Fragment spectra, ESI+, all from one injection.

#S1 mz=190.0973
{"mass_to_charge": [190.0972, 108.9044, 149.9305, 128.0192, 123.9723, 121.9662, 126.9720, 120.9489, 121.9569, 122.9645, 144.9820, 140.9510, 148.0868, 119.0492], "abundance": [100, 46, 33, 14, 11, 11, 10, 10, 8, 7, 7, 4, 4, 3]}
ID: Likely inorganic or metal-containing ion. This scan alone may not settle the call. Estimated probability 0.78. Observed at 499 s.

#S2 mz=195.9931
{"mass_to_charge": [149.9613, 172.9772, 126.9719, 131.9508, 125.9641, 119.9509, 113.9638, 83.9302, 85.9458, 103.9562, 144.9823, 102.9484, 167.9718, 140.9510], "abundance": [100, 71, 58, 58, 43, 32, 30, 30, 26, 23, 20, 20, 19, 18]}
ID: Likely inorganic or metal-containing ion. Estimated probability 0.80. Observed at 500 s.

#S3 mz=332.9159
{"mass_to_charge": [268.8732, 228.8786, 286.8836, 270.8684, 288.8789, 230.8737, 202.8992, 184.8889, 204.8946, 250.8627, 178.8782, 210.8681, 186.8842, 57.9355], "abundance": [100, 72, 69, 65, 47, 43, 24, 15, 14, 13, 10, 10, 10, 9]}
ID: Likely inorganic or metal-containing ion. Estimated probability 0.80. Observed at 500 s.

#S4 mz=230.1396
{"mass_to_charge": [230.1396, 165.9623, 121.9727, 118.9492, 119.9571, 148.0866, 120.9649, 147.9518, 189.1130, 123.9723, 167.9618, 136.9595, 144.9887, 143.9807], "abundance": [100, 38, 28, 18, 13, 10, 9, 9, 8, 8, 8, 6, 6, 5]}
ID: Best ion formula, uncertain: C12H16N5+. This scan alone may not settle the call. Observed at 499 s.

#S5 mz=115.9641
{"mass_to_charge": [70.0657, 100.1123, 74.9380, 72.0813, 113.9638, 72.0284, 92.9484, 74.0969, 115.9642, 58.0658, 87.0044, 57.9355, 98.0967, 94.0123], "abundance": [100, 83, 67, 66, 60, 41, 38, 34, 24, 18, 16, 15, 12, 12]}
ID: No confident formula. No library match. Observed at 500 s.

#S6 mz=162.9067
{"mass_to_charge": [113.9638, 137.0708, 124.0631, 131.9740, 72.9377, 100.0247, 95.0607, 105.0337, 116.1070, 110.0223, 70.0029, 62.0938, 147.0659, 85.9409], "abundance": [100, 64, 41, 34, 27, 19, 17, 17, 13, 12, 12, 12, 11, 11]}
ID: Likely inorganic or metal-containing ion. This scan alone may not settle the call. Estimated probability 0.78. Observed at 499 s.

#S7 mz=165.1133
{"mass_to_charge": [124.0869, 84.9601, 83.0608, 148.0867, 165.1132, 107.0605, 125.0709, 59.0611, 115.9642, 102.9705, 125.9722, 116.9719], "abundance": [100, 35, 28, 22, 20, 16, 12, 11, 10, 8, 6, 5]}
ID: Composition C8H13N4+; not identified further. This scan alone may not settle the call. Estimated probability 0.98. Observed at 499 s.
Peak formulas, by exact mass: 165.1132: C8H13N4+ precursor; 148.0867: C8H10N3+ loss of NH3; 124.0869: C6H10N3+ loss of C2H3N; 107.0605: C6H7N2+ loss of C2H6N2; 83.0608: C4H7N2+ loss of C4H6N2; 59.0611: C2H7N2+

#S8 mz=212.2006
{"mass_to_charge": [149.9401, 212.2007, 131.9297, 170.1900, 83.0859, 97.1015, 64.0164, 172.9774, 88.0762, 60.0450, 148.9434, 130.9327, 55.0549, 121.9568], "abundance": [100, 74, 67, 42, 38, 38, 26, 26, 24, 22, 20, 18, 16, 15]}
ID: Best ion formula, uncertain: C13H26NO+. Observed at 500 s.

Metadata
Source: Homo sapiens
Mass spectrometer: Q Exactive
Material: blood plasma
Study: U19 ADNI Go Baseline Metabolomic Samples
